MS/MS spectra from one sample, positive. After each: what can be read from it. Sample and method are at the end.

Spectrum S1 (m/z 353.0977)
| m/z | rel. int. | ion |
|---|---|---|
| 93.0696 | 5 | C7H9+ |
| 117.0724 | 4 |  |
| 133.0959 | 7 |  |
| 143.1073 | 4 |  |
| 149.1343 | 6 |  |
| 167.1448 | 5 |  |
| 171.1219 | 4 |  |
| 175.1455 | 4 |  |
| 179.1351 | 7 |  |
| 203.1890 | 4 |  |
| 204.1818 | 4 |  |
| 232.9787 | 4 |  |
| 233.0793 | 100 |  |
| 234.0820 | 15 |  |
| 261.2139 | 9 |  |
| 277.2235 | 5 |  |
| 278.2182 | 5 |  |
| 309.1928 | 4 |  |
| 312.1991 | 5 |  |
| 313.1638 | 7 |  |
| 314.1751 | 4 |  |
| 319.2284 | 4 |  |
| 331.1273 | 4 |  |
| 331.1761 | 12 |  |
| 351.1800 | 7 |  |
| 351.2071 | 9 |  |
| 351.2535 | 15 |  |
| 353.0986 | 53 | C18H18NaO6+ (precursor) |
Assignment: Ion C18H18NaO6+, likely [M+Na]+ of C18H18O6; structure open. This scan alone may not settle the call. It comes off at 5.6 min.
Candidates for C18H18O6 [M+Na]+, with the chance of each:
O=C(OCCOCCOC(=O)c1ccccc1O)c1ccccc1 (in silico): 0.18
not listed: 0.82

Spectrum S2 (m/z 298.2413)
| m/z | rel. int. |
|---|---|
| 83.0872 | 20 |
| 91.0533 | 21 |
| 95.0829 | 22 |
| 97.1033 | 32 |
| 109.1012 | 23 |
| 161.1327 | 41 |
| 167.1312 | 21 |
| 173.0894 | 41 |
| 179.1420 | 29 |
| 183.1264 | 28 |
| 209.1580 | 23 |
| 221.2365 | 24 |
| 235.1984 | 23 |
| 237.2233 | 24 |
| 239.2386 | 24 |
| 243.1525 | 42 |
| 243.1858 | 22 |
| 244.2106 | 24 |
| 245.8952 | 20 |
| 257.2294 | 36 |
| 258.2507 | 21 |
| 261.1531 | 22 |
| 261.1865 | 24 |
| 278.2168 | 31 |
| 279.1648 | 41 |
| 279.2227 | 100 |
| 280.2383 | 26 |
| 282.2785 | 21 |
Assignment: Losses from the precursor: 3 H2O to 244.2106. Low-mass fragments fit 83.0872 C6H11+. It comes off at 5.7 min.

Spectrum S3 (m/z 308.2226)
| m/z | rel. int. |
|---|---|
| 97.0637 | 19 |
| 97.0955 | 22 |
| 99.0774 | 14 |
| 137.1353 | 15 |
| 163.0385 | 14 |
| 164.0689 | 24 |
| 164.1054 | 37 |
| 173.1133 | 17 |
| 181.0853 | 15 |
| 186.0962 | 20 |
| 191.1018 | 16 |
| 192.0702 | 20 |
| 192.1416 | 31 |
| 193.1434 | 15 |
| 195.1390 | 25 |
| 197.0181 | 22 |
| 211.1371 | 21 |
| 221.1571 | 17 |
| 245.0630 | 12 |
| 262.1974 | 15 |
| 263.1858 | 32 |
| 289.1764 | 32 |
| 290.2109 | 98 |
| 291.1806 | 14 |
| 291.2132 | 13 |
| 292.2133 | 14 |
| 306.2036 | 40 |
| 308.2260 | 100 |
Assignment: Ranked ion formulas (unconfirmed): C18H30NO3+, score 0.83. The first would be C18H29NO3 as [M+H]+. If C18H30NO3+: fragment formulas: 290.2109 C18H28NO2+, 195.1390 C12H19O2+, 181.0853 C10H13O3+, 164.1054 C10H14NO+, 164.0689 C9H10NO2+, 163.0385 C9H7O3+, 97.0637 C6H9O+. Losses from the precursor: H2O to 290.2109. It comes off at 5.7 min.

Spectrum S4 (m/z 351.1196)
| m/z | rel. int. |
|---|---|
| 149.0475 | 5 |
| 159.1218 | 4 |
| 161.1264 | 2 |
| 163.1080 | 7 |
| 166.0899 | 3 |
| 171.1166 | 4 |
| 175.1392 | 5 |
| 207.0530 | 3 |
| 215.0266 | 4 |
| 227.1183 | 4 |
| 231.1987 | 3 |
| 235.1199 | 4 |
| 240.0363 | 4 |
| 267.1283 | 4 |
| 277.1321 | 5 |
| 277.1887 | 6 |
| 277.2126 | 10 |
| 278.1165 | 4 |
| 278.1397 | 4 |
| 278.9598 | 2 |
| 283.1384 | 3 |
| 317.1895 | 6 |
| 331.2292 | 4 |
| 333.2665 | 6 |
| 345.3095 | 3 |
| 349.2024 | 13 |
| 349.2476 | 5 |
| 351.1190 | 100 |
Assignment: Tentative composition C19H20NaO5+. This ion alone may not settle the call. It comes off at 5.7 min.

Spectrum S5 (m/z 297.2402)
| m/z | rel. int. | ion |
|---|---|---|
| 89.0615 | 7 |  |
| 91.0499 | 7 |  |
| 95.0860 | 30 | C7H11+ |
| 99.0790 | 9 | C6H11O+ |
| 109.1051 | 14 |  |
| 113.0925 | 6 |  |
| 119.0808 | 8 |  |
| 121.1108 | 6 |  |
| 123.1136 | 12 |  |
| 125.0937 | 7 |  |
| 137.1316 | 7 | C10H17+ |
| 149.0503 | 8 |  |
| 159.1248 | 12 |  |
| 165.1280 | 9 | C11H17O+ |
| 175.1037 | 8 |  |
| 175.1479 | 6 |  |
| 205.1036 | 7 |  |
| 217.2747 | 6 |  |
| 223.1808 | 10 |  |
| 257.2466 | 9 |  |
| 261.2115 | 6 |  |
| 261.2256 | 9 |  |
| 277.2115 | 18 |  |
| 278.2150 | 14 |  |
| 279.2306 | 100 | C18H31O2+ |
| 280.2247 | 17 |  |
| 295.2184 | 9 |  |
| 297.2442 | 69 | C18H33O3+ (precursor) |
Assignment: Tentative composition C18H33O3+. It comes off at 6.3 min.

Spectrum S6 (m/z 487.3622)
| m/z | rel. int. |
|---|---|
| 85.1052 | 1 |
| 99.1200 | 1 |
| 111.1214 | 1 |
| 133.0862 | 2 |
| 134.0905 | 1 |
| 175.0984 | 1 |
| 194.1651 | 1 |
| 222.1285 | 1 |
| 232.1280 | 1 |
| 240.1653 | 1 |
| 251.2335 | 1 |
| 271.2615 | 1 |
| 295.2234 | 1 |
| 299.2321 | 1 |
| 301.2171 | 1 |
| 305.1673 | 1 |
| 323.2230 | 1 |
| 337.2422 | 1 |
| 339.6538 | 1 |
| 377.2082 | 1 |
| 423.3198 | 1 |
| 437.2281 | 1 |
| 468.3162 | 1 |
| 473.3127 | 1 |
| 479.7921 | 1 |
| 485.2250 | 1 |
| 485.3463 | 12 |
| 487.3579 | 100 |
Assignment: Tentative composition C25H52NaO7+. This ion alone may not settle the call. It comes off at 6.5 min.

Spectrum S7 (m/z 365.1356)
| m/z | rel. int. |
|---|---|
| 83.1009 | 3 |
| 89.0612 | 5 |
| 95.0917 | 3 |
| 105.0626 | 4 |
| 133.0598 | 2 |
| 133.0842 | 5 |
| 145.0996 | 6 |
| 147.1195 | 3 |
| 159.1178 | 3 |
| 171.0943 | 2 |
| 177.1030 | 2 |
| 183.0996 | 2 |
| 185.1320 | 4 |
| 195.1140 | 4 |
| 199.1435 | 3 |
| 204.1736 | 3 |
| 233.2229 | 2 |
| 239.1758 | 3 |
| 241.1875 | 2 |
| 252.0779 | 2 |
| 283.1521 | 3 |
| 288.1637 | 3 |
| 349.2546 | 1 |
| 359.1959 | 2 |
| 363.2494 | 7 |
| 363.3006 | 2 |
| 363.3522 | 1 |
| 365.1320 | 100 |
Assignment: Tentative composition C20H22NaO5+. This ion alone may not settle the call. It comes off at 6.5 min.

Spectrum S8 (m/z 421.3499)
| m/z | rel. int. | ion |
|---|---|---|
| 89.0516 | 4 |  |
| 99.1173 | 4 | C7H15+ |
| 111.1023 | 4 |  |
| 115.9507 | 4 |  |
| 117.0964 | 4 |  |
| 133.0846 | 33 |  |
| 145.0509 | 3 |  |
| 151.0959 | 9 | C6H15O4+ |
| 152.1007 | 3 |  |
| 165.1032 | 4 |  |
| 177.1126 | 23 |  |
| 178.1158 | 9 |  |
| 183.2081 | 5 |  |
| 195.1218 | 3 |  |
| 207.0464 | 3 |  |
| 221.1446 | 11 |  |
| 239.1477 | 83 | C10H23O6+ |
| 240.1502 | 19 |  |
| 263.2030 | 3 |  |
| 271.2634 | 8 | C17H35O2+ |
| 273.2693 | 6 |  |
| 289.1563 | 4 |  |
| 293.1236 | 3 |  |
| 303.1984 | 3 |  |
| 307.1916 | 8 |  |
| 315.2974 | 4 |  |
| 419.2822 | 6 |  |
| 421.3498 | 100 | C23H49O6+ (precursor) |
Assignment: Ion C23H49O6+, likely [M+H]+ of C23H48O6; structure open. This scan alone may not settle the call. It comes off at 6.6 min.
Candidates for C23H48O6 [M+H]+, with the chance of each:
2-[2-[2-[2-(2-tridecoxyethoxy)ethoxy]ethoxy]ethoxy]ethanol, CCCCCCCCCCCCCOCCOCCOCCOCCOCCO: 0.30
CCCCCCCOCCOCCOCCOCCOCCOCCCCCC: 0.06
CCCCCCCCOCCOCCOCCOCCOCCOCCCCC: 0.05
CCCCCCCC(CCCCC)OCCOCCOCCOCCOCCO: 0.03
CCCCCCCCC(CCCC)OCCOCCOCCOCCOCCO: 0.03
not listed: 0.53

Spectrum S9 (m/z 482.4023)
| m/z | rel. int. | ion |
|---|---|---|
| 89.0586 | 11 |  |
| 106.0389 | 6 |  |
| 113.1331 | 6 | C8H17+ |
| 133.0838 | 26 |  |
| 134.1004 | 6 |  |
| 159.1126 | 8 |  |
| 167.1051 | 5 | C10H15O2+ |
| 177.1146 | 17 |  |
| 181.1165 | 5 |  |
| 208.1325 | 5 | C12H18NO2+ |
| 221.1210 | 7 |  |
| 239.1546 | 5 |  |
| 251.1622 | 5 | C15H23O3+ |
| 271.2325 | 5 |  |
| 272.2381 | 5 |  |
| 283.1305 | 5 |  |
| 283.1682 | 22 |  |
| 284.1858 | 9 |  |
| 403.3220 | 5 |  |
| 417.3043 | 8 |  |
| 452.3875 | 6 |  |
| 462.3210 | 6 |  |
| 465.2610 | 8 |  |
| 465.3789 | 100 | C25H53O7+ |
| 466.3767 | 29 | C24H52NO7+ |
| 467.3820 | 8 |  |
| 479.2428 | 7 |  |
| 482.4019 | 71 | C25H56NO7+ (precursor) |
Assignment: Ion formula C25H56NO7+; adduct and structure open. Likely class: Organooxygen compounds. This scan alone may not settle the call. It comes off at 6.6 min.

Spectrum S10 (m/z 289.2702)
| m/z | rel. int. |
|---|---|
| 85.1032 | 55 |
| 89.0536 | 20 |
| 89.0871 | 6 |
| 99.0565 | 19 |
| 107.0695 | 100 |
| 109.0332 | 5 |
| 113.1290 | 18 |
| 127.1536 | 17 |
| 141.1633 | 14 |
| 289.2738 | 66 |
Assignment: Tentative composition C17H37O3+. This scan alone may not settle the call. It comes off at 6.7 min.

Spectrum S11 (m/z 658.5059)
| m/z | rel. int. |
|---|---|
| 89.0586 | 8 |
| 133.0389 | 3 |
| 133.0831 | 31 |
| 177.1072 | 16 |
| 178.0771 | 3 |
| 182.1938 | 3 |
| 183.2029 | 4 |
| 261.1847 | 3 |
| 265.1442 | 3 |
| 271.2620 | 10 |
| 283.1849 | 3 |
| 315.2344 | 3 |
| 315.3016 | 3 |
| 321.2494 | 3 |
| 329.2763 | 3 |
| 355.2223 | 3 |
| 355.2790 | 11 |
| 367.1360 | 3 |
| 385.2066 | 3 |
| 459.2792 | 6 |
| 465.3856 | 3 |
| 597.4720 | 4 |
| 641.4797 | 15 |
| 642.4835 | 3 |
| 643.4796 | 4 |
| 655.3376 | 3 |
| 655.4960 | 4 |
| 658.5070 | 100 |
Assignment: Tentative composition C33H72NO11+. This scan alone may not settle the call. It comes off at 6.8 min.

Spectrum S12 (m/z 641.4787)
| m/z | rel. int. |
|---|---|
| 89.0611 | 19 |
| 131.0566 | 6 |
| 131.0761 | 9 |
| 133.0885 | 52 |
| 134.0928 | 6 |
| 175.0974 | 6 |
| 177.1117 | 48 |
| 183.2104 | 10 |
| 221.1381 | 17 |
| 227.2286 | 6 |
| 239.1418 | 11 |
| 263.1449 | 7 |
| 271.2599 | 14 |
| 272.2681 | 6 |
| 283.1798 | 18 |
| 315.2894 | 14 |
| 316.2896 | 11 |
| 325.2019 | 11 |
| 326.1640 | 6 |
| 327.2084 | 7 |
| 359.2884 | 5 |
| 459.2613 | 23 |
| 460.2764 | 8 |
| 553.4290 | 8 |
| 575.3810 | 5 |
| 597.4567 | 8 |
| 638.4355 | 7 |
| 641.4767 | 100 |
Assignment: Tentative composition C33H69O11+. This scan alone may not settle the call. It comes off at 6.8 min.

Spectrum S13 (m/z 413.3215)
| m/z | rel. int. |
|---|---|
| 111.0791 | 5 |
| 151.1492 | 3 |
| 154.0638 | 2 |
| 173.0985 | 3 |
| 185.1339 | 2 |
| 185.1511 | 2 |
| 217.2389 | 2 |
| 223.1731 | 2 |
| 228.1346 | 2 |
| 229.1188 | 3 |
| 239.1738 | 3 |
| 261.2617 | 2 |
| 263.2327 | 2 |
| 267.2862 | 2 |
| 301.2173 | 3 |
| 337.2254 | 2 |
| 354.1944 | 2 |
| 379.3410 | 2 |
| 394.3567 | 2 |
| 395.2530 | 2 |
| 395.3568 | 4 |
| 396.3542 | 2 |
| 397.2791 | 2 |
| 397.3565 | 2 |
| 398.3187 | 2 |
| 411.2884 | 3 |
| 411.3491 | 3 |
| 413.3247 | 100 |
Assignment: Tentative composition C24H45O5+. This scan alone may not settle the call. It comes off at 6.9 min.

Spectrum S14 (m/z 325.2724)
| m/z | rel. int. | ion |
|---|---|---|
| 93.0647 | 8 |  |
| 95.0827 | 9 |  |
| 123.1228 | 12 |  |
| 124.1265 | 10 |  |
| 135.1159 | 7 | C10H15+ |
| 137.1323 | 7 | C10H17+ |
| 149.1388 | 11 |  |
| 151.1171 | 6 |  |
| 153.1139 | 11 |  |
| 161.1241 | 7 |  |
| 167.1014 | 11 |  |
| 167.1455 | 13 |  |
| 169.1023 | 7 |  |
| 181.1163 | 9 |  |
| 183.1338 | 8 |  |
| 186.2206 | 7 |  |
| 193.1596 | 10 | C13H21O+ |
| 195.1439 | 8 |  |
| 205.1927 | 9 |  |
| 209.1015 | 8 |  |
| 237.1820 | 7 |  |
| 253.3055 | 10 |  |
| 280.2793 | 11 |  |
| 285.2791 | 7 |  |
| 289.2496 | 9 | C20H33O+ |
| 307.2634 | 100 | C20H35O2+ |
| 308.2663 | 26 |  |
| 325.2701 | 50 | C20H37O3+ (precursor) |
Assignment: Ion C20H37O3+, likely [M+H]+ of C20H36O3; structure open. It comes off at 6.9 min.
Candidates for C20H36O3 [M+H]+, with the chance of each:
CC(CCC1C(C)(O)CCC2C(C)(C)CCCC21C)CC(=O)O: 0.43
not listed: 0.57

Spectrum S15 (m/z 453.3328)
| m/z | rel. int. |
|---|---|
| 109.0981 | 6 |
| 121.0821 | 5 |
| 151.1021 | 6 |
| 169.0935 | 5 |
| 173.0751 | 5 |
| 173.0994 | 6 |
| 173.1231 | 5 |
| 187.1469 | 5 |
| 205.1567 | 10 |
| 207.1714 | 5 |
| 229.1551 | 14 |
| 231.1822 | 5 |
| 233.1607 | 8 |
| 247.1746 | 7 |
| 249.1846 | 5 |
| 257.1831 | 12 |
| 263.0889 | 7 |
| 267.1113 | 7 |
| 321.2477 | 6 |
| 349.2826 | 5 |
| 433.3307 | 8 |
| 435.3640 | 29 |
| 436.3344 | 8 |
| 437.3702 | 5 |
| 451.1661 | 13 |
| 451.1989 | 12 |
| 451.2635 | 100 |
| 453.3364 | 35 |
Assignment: Tentative composition C30H45O3+. This ion alone may not settle the call. Much of the strong signal is not assigned to this ion. It comes off at 7.1 min.

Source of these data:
Organism or sample type: Homo sapiens
Acquired on: maXis
Run details: method: reverse phase C18, positive ESI, maXis II; clinical group: deceased; treatment: decomposition of donor body outdoors; material: skin swab; extract: 80% methanol
Data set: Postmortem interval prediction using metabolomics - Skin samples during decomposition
